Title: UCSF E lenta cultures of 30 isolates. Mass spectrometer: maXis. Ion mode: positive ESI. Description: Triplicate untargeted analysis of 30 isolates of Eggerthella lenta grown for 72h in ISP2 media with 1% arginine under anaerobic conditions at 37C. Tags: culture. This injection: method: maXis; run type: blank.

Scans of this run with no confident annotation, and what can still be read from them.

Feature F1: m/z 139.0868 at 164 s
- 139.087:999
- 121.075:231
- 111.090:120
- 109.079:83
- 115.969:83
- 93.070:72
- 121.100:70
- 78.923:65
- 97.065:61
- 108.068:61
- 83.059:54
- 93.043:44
C7H11N2O+; most likely C7H10N2O as [M+H]+. No structure assigned.

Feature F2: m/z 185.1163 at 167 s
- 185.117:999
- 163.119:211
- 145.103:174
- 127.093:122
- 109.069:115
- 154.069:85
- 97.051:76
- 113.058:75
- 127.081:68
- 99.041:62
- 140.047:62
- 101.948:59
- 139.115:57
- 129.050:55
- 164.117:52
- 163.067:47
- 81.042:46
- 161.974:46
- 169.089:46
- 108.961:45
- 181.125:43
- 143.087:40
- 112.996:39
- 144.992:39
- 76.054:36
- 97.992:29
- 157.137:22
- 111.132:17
Ion formula probably C10H17O3+. This spectrum alone may not be enough to confirm it.

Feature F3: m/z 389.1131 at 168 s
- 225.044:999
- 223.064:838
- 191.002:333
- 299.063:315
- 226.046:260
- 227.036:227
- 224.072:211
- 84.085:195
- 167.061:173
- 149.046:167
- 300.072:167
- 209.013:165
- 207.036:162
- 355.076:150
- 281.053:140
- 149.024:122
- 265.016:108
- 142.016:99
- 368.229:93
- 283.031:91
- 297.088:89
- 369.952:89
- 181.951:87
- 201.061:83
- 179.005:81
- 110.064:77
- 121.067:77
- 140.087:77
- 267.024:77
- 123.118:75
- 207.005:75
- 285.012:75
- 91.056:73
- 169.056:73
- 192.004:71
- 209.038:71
Small ions: 123.118 C9H15+. No confident formula. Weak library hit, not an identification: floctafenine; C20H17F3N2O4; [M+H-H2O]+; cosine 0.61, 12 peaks.

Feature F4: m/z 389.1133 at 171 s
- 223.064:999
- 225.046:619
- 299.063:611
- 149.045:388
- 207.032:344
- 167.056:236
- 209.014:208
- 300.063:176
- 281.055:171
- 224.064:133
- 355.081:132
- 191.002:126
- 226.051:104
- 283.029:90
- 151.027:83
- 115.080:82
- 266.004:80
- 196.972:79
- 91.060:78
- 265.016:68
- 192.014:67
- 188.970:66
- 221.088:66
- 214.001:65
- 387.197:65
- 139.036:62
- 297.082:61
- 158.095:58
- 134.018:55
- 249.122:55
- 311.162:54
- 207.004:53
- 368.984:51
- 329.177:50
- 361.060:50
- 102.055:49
Ion formula probably C20H16F3N2O3+. This scan alone may not settle the call. (p = 0.82).
Assigned peaks: 355.081 C20H12F3NO2+• | 297.082 C20H10FN2+ (loss of H6F2O3) | 281.055 C13H8F3N2O2+ | 225.046 C13H6FN2O+ | 221.088 C12H11F2N2+ | 102.055 C4H8NO2+

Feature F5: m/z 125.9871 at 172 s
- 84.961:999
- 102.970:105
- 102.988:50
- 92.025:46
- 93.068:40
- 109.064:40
Probably not a sample metabolite as such: calcium adduct ion, CaC3H4NO2+. (p = 0.65)

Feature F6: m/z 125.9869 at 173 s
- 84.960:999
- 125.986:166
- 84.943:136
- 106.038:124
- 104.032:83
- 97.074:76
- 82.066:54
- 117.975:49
Reads as inorganic or metal-containing ion. This scan alone may not settle the call. (p = 0.77)

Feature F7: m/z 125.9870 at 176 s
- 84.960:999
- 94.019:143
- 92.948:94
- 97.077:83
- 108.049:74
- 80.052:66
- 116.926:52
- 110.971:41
Reads as inorganic or metal-containing ion. This scan alone may not settle the call. (p = 0.76)

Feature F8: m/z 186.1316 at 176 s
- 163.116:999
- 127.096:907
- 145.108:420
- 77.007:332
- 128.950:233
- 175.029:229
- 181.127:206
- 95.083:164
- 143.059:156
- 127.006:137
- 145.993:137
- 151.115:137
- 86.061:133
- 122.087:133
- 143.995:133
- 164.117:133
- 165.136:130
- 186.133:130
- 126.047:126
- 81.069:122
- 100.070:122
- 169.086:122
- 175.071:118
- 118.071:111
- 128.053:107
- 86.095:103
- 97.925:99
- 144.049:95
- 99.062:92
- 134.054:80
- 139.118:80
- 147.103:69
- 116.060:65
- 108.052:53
No confident formula. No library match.

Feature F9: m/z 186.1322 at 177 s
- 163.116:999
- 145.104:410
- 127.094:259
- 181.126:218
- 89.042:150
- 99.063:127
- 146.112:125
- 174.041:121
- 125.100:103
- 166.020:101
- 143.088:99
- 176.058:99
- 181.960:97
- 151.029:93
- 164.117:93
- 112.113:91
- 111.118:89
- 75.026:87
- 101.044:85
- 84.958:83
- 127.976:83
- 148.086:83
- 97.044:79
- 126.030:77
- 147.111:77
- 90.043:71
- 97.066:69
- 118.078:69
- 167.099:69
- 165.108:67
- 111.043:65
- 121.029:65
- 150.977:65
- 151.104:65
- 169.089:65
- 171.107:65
Small ions: 112.113 C7H14N+. No confident formula. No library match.

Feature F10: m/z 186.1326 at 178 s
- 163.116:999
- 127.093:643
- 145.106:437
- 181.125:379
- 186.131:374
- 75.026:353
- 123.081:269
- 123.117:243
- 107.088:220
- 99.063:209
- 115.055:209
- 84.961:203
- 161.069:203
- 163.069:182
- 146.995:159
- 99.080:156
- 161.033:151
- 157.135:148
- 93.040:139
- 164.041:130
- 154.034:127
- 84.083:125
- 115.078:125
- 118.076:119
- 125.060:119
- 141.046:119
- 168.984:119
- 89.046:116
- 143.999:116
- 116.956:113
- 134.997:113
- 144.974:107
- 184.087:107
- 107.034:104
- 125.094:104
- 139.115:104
Small ions: 123.117 C9H15+. No confident formula. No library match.

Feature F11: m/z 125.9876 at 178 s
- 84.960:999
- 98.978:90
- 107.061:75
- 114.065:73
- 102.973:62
Reads as inorganic or metal-containing ion. (p = 0.80)

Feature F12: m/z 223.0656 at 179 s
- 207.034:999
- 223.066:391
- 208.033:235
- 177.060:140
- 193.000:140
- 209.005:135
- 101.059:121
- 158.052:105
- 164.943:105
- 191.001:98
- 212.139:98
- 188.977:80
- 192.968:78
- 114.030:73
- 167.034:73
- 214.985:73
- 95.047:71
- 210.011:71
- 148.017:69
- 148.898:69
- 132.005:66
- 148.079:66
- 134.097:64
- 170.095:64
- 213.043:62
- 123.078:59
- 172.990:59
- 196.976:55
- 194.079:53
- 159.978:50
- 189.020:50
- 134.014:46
Losses from the precursor: CH2O2 to 177.060. Small ions: 134.097 C9H12N+. No confident formula. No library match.

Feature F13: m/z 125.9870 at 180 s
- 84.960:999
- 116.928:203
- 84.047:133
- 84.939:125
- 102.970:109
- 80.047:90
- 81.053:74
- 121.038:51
Reads as inorganic or metal-containing ion. (p = 0.80)

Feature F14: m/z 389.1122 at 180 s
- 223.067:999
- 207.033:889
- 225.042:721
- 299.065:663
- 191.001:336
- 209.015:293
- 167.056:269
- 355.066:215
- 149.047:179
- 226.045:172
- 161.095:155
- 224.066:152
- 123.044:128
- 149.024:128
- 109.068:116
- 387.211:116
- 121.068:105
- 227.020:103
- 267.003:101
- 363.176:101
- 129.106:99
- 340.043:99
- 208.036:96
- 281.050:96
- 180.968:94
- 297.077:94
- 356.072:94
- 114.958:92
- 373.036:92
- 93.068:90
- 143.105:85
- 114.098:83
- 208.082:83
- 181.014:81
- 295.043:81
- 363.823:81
Ion formula probably C20H16F3N2O3+. (p = 0.73).
Assigned peaks: 299.065 C13H10F3N2O3+ (loss of C7H6) | 227.020 C10H4F3NO2+• | 225.042 C13H7NO3+• | 149.047 C8H7NO2+• | 149.024 C8H5O3+ | 123.044 C7H7O2+
Structure candidates for C20H17F3N2O4 [M+H-H2O]+, most likely first: floctafenine, O=C(OCC(O)CO)c1ccccc1Nc1ccnc2c(C(F)(F)F)cccc12, p=0.30 | none of these, p=0.70

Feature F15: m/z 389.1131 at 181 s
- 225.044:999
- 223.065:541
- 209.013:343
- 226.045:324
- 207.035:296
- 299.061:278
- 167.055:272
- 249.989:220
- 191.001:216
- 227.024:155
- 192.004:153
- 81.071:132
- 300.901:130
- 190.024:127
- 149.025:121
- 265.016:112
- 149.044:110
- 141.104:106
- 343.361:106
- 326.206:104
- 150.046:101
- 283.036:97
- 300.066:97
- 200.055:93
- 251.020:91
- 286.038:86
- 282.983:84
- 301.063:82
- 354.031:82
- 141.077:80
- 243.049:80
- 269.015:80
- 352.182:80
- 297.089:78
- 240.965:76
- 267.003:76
Ion formula probably C20H16F3N2O3+. This scan alone may not settle the call. (p = 0.72).
Assigned peaks: 297.089 C19H12F3+ (loss of CH4N2O3) | 283.036 C17H6F3O+ | 225.044 C13H7NO3+• | 223.065 C11H10FNO3+• | 192.004 C7H3F3O3+•
Structure candidates for C20H17F3N2O4 [M+H-H2O]+, most likely first: floctafenine, O=C(OCC(O)CO)c1ccccc1Nc1ccnc2c(C(F)(F)F)cccc12, p=0.21 | none of these, p=0.79

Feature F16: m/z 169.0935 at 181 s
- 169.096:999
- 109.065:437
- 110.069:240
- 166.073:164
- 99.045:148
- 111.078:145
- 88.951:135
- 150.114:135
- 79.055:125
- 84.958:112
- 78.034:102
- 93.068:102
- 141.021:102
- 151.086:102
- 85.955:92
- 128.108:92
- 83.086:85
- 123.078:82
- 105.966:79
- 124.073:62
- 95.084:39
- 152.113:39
Losses from the precursor: CH3NO to 124.073. No confident formula. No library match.
